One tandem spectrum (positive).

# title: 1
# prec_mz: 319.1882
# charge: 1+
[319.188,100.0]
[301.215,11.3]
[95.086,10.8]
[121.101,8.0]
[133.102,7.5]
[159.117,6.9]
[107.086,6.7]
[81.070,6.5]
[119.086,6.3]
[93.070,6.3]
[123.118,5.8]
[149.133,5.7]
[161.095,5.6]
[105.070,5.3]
Tentative composition C17H28NaO4+. Retention 3.8 min.
Peak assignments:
  m/z 319.188 C17H28NaO4+ (precursor)
  m/z 161.095 C11H13O+
  m/z 159.117 C12H15+
  m/z 149.133 C11H17+
  m/z 133.102 C10H13+
  m/z 123.118 C9H15+
  m/z 121.101 C9H13+
  m/z 119.086 C9H11+
  m/z 107.086 C8H11+
  m/z 105.070 C8H9+
  m/z 95.086 C7H11+
  m/z 93.070 C7H9+
  m/z 81.070 C6H9+

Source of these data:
Organism or sample type: Rattus norvegicus
Acquired on: Q Exactive
Study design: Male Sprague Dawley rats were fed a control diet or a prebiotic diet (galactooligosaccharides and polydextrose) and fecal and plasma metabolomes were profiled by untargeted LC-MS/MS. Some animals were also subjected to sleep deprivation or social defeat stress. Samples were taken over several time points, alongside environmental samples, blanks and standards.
Sample: latitude and longitude as deposited: 42.06 N, 87.67 W; method: C18 reverse phase, positive mode, Q Exactive; strain: Sprague Dawley; material: feces; sleep: sleep deprivation; time: time point 3; treatment: control diet; extract: methanol-water methanol-water (1:1)
Study: ONR Primary - Stool and Plasma
